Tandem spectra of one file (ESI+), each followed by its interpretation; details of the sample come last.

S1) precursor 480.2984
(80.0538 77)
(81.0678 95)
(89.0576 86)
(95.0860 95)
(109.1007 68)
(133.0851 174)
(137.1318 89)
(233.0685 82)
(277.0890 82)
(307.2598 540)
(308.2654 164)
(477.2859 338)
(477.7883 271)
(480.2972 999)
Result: Fragments with one fitting formula: 137.1318 C10H17+, 133.0851 C6H13O3+, 109.1007 C8H13+. Eluted at 6.8 min.

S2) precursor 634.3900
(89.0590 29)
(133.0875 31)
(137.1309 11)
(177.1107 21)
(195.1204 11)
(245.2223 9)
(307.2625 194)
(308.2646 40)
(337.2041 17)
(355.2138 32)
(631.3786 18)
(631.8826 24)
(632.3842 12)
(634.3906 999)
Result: Fragments with one fitting formula: 137.1309 C10H17+, 89.0590 C4H9O2+. Eluted at 6.8 min.

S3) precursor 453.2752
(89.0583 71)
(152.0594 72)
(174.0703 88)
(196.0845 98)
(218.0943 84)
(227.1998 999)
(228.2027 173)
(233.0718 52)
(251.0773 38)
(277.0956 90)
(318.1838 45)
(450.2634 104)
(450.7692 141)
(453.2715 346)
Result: Tentative composition C27H37N2O4+. This scan alone may not settle the call. Eluted at 7.0 min.

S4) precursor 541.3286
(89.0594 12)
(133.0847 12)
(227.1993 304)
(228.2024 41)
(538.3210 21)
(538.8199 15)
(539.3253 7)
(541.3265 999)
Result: Tentative formulas, best first: C29H50O7P+ (59% of fragment height). Eluted at 6.9 min.

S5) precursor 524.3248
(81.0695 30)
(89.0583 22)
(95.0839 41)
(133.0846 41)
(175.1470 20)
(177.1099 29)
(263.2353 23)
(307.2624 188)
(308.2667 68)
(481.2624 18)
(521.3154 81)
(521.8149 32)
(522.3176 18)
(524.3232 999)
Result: Fragments with one fitting formula: 133.0846 C6H13O3+, 81.0695 C6H9+. Eluted at 6.8 min.

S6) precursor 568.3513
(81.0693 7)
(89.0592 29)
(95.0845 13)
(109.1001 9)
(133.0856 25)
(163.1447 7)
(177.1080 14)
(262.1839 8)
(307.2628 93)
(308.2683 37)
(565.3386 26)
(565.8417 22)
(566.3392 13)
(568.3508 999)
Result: Fragments with one fitting formula: 109.1001 C8H13+, 95.0845 C7H11+, 89.0592 C4H9O2+, 81.0693 C6H9+. Eluted at 6.8 min.

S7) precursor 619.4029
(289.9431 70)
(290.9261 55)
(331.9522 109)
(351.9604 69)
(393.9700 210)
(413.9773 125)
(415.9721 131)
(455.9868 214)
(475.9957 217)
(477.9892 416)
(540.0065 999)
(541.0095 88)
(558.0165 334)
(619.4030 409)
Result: Tentative composition C30H60NaO11+. Much of the strong signal is not assigned to this ion. Eluted at 7.1 min.

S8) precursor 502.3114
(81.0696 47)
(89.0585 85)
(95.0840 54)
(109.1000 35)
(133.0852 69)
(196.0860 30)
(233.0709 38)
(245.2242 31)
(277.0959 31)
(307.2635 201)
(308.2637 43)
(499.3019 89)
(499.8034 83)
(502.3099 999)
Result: Fragments with one fitting formula: 133.0852 C6H13O3+, 109.1000 C8H13+, 89.0585 C4H9O2+, 81.0696 C6H9+. Eluted at 6.8 min.

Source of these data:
Source given for the study: Marine Sediment
Mass spectrometer: impact
Sample: method: C18 RP-UHPLC, positive mode, Bruker maXis Impact; extract: 50% methanol; material: marine reef sediment
Data set: SEED Sediment Samples Dec 2018
Keywords: Marine Sediment, Reef, Soil
